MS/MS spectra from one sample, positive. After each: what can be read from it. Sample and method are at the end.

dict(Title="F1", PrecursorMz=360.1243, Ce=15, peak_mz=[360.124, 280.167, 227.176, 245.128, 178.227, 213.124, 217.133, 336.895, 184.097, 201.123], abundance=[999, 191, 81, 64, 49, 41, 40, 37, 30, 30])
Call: Losses from the precursor: SO3 to 280.167. Formula: undetermined. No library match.

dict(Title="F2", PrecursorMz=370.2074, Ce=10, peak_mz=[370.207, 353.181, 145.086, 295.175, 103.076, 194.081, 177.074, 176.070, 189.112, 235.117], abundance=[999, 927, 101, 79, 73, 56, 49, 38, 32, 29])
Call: Ion C15H32NO9+, likely [M+NH4]+ of C15H28O9; structure open.
Peak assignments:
m/z 370.207 C15H32NO9+ precursor
m/z 353.181 C15H29O9+ (loss of NH3)
m/z 295.175 C13H27O7+ (loss of C2H5NO2)
m/z 194.081 C10H12NO3+
m/z 176.070 C10H10NO2+
m/z 145.086 C7H13O3+
m/z 103.076 C5H11O2+
Structure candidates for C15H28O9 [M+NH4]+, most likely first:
0.29 CCOC(=O)CCOCCOCCOCCOCCOCC(=O)O
0.04 O=C(O)COCCOCCOCCOCCOCC1COCCO1 (in silico)
0.67 none of these

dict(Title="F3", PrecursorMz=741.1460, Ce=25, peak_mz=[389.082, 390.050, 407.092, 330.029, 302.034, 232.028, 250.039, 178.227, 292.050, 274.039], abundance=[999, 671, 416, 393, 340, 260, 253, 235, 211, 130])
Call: Formula: undetermined. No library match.

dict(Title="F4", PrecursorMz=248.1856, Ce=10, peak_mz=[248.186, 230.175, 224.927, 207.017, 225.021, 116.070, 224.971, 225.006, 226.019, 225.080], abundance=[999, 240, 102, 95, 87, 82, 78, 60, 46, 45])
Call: Best ion formula, uncertain: C12H26NO4+.

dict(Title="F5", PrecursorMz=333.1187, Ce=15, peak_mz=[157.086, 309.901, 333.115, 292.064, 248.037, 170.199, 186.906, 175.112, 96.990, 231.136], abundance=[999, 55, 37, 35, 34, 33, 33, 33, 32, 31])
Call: Best ion formula, uncertain: C14H21O9+. This scan alone may not settle the call.
Peak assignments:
m/z 333.115 C14H21O9+ precursor
m/z 157.086 C8H13O3+

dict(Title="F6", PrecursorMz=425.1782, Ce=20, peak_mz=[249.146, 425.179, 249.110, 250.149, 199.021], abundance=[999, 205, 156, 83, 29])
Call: Ion C19H30NaO9+, likely [M+Na]+ of C19H30O9; structure open.
Peak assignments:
m/z 425.179 C19H30NaO9+ precursor
m/z 249.146 C13H22NaO3+
m/z 249.110 C12H18NaO4+

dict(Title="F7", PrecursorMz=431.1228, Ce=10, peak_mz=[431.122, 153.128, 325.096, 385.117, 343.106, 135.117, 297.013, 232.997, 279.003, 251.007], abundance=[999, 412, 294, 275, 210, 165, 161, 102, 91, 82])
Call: Losses from the precursor: CH2O2 to 385.117. Low-mass fragments fit 153.128 C10H17O+, 135.117 C10H15+. Ranked ion formulas (unconfirmed): C18H24ClN2O8+ (80% of fragment height); C15H27O12S+ (75% of fragment height). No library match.

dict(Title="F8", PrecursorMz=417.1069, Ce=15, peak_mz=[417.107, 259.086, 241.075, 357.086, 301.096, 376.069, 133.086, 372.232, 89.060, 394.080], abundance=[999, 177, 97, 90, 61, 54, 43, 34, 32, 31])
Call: Losses from the precursor: C2H4O2 to 357.086, C6H8O6 to 241.075. Low-mass fragments fit 133.086 C6H13O3+, 89.060 C4H9O2+. Formula: undetermined. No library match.

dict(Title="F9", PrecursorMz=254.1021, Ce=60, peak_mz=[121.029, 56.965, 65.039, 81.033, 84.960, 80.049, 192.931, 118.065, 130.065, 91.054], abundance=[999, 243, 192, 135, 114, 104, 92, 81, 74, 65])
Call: Best ion formula, uncertain: C12H16NO5+. This scan alone may not settle the call.
Peak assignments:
m/z 130.065 C9H8N+
m/z 121.029 C7H5O2+
m/z 118.065 C8H8N+
m/z 91.054 C7H7+
m/z 81.033 C5H5O+
m/z 80.049 C5H6N+
m/z 65.039 C5H5+

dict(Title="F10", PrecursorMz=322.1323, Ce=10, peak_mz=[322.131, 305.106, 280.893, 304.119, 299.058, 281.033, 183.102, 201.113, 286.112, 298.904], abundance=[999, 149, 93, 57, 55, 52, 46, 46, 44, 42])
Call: The ion is C13H24NO6S+. This scan alone may not settle the call.

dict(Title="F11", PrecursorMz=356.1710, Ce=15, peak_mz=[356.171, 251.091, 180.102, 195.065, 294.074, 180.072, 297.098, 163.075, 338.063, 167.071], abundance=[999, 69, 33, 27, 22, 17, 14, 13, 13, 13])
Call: Best ion formula, uncertain: C17H26NO7+.
Peak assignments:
m/z 356.171 C17H26NO7+ precursor
m/z 297.098 C14H17O7+ (loss of C3H9N)
m/z 251.091 C13H15O5+
m/z 195.065 C10H11O4+
m/z 180.102 C10H14NO2+
m/z 167.071 C9H11O3+
m/z 163.075 C10H11O2+

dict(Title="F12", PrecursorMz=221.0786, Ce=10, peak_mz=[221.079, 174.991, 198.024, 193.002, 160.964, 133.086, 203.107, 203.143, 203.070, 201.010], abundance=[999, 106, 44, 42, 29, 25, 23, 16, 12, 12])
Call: Low-mass fragments fit 133.086 C6H13O3+. Formula: undetermined. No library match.

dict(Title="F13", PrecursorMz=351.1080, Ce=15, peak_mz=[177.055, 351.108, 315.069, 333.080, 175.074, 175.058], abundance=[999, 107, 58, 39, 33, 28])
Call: Ion C17H19O8+, likely [M+H]+ of C17H18O8; structure open.
Peak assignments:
m/z 351.108 C17H19O8+ precursor
m/z 177.055 C10H9O3+
Structure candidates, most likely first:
0.11 3-O-Feruloylquinic acid, COc1cc(C=CC(=O)OC2CC(O)(C(=O)O)CC(O)C2O)ccc1O as [M+H-H2O]+
0.04 3-Feruloyl-1,5-quinolactone, COc1cc(C=CC(=O)OC2CC3(O)CC(OC3=O)C2O)ccc1O as [M+H]+
0.04 COc1ccc(C=CC(=O)OC2CC3(O)CC(OC3=O)C2O)cc1O as [M+H]+
0.81 none of these

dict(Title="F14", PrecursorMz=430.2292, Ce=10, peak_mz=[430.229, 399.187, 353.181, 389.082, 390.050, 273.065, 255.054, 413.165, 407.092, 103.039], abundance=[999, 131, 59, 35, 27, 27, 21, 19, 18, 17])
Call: Ion C17H36NO11+, likely [M+NH4]+ of C17H32O11; structure open. This scan alone may not settle the call.
Peak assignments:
m/z 430.229 C17H36NO11+ precursor
m/z 399.187 C16H31O11+ (loss of CH5N)
m/z 353.181 C15H29O9+ (loss of C2H7NO2)
m/z 103.039 C4H7O3+
Structure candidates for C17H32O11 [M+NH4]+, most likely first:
0.12 COC(=O)COCCOCCOCCOCCOCCOCCOCC(=O)O
0.88 none of these

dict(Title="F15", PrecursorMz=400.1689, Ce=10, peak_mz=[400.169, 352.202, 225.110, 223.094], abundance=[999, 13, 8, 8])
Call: Tentatively Quetiapine Sulfoxide, [O-][S+]1c2ccccc2N=C(N2CCN(CCOCCO)CC2)c2ccccc21 (C21H25N3O3S, [M+H]+).

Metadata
Organism listed for the study: Homo sapiens
Study: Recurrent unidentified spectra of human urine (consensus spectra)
